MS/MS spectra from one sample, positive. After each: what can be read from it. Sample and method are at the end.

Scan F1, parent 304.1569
263.1278 (37) 245.1650 (24) 217.1230 (28)(C14H17O2+ loss of H9NO2S) 180.1017 (78)(C10H14NO2+) 164.0379 (40)(C5H10NO3S+) 162.0221 (83)(C5H8NO3S+) 139.0756 (48)(C8H11O2+) 130.0499 (100)(C5H8NO3+) 127.0752 (26)(C7H11O2+) 122.0269 (48)(C3H8NO2S+) 95.0855 (21)(C7H11+) 93.0699 (33)(C7H9+) 91.0542 (84)(C7H7+) 81.0702 (47)(C6H9+)
Assignment: Best ion formula, uncertain: C14H26NO4S+. Another ion of the same compound would help confirm this. Estimated probability 0.56. Eluted at 2.9 min.

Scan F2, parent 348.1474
328.0466 (5) 228.0276 (10) 162.0221 (100)(C5H8NO3S+) 139.0753 (10)(C8H11O2+) 130.0499 (86)(C5H8NO3+) 123.0803 (6)(C8H11O+) 64.0949 (5) 61.0736 (5) 50.9922 (4)
Assignment: Ion C15H26NO6S+, likely [M+H]+ of C15H25NO6S; structure open. A better scan would help confirm this. Estimated probability 0.78. Eluted at 3.0 min.

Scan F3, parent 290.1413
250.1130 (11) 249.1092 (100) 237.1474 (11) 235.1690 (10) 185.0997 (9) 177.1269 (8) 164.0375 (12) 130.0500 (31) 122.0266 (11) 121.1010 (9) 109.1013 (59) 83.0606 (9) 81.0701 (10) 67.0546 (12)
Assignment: Fragments with one fitting formula: 130.0500 C5H8NO3+, 121.1010 C9H13+, 109.1013 C8H13+, 83.0606 C4H7N2+, 81.0701 C6H9+, 67.0546 C5H7+. No confident formula. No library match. Eluted at 3.0 min.

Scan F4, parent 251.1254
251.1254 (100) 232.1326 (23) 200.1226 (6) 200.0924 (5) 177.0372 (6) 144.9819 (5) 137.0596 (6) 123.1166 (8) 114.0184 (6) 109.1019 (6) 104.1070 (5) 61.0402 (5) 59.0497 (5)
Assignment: Fragments with one fitting formula: 123.1166 C9H15+, 109.1019 C8H13+, 104.1070 C5H14NO+, 59.0497 C3H7O+. Possible markers: 104.1070 (choline). No confident formula. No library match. Eluted at 3.0 min.

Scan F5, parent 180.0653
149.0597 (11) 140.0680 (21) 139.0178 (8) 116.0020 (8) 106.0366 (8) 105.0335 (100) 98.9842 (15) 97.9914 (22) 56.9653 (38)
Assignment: Ion formula C9H10NO3+; adduct and structure open. Eluted at 3.1 min.

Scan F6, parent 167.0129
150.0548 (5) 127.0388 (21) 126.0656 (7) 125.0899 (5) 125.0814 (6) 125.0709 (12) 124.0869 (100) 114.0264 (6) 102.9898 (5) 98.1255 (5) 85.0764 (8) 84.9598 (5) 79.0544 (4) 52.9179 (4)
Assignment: Reads as iron adduct ion (FeC5H12ONa+). A better scan would help confirm this. Estimated probability 0.90. Eluted at 3.2 min.

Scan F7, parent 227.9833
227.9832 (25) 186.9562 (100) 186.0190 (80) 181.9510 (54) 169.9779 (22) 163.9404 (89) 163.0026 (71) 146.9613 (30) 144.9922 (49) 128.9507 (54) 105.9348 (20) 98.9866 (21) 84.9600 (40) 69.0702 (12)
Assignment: Reads as inorganic or metal-containing ion. Estimated probability 0.80. Eluted at 3.2 min.

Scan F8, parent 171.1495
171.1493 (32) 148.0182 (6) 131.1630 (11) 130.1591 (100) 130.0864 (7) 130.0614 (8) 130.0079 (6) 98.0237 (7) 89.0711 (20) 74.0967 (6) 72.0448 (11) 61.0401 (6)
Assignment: Best ion formula, uncertain: C9H19N2O+. The call may need more than this one scan. Much of the strong signal is not assigned to this ion. Eluted at 3.3 min.

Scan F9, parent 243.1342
201.9907 (98) 201.1123 (89)(C10H17O4+ loss of CH2N2) 200.1280 (95)(C10H18NO3+ loss of HNCO) 178.9748 (78) 160.9647 (75) 155.1066 (73)(C9H15O2+ loss of C2H4N2O2) 150.9801 (21) 139.1119 (42)(C9H15O+) 132.9697 (69) 116.9748 (45) 114.1279 (26)(C7H16N+) 69.0702 (100)(C5H9+) 61.0401 (67) 57.0340 (32)(C3H5O+)
Assignment: Best ion formula, uncertain: C11H19N2O4+. A better scan would help confirm this. Estimated probability 0.78. Eluted at 3.3 min.

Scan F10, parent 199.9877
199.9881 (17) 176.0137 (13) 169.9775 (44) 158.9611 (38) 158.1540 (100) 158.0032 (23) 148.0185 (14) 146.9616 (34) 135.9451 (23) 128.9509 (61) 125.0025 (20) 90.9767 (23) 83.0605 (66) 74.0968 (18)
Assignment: Reads as iron adduct ion (FeC5H8N2O3+). A better scan would help confirm this. Estimated probability 0.94. Eluted at 3.3 min.

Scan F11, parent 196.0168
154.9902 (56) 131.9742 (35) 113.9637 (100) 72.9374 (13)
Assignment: Reads as inorganic or metal-containing ion. Estimated probability 0.80. Eluted at 3.4 min.

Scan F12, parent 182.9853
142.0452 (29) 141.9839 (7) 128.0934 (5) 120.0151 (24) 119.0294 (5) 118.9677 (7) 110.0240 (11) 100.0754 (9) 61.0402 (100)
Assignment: Reads as inorganic or metal-containing ion. A better scan would help confirm this. Estimated probability 0.78. Eluted at 3.4 min.

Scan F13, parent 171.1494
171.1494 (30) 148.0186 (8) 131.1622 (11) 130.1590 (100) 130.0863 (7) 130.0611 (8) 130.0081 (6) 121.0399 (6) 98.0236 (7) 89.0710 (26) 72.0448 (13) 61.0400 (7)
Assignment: Best ion formula, uncertain: C9H19N2O+. The call may need more than this one scan. Much of the strong signal is not assigned to this ion. Eluted at 3.4 min.

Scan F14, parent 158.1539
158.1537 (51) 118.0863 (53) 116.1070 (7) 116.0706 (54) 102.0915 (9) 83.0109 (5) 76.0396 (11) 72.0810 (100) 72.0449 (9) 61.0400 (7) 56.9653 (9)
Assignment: Ion C9H20NO+, likely [M+H]+ of C9H19NO; structure open. Eluted at 3.5 min.

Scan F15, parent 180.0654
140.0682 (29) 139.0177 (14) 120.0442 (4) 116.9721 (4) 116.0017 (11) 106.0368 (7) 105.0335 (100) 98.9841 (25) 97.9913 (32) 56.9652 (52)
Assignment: Ion formula C9H10NO3+; adduct and structure open. Much of the strong signal is not assigned to this ion. Eluted at 3.5 min.

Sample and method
Source: Rattus norvegicus
MS platform: Q Exactive
Study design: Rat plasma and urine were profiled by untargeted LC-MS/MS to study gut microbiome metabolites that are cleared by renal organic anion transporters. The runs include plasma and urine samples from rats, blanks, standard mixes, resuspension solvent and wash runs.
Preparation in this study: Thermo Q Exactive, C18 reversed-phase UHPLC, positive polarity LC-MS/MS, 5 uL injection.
Method: C18 RP-UHPLC, Q Exactive, positive mode
Material: urine
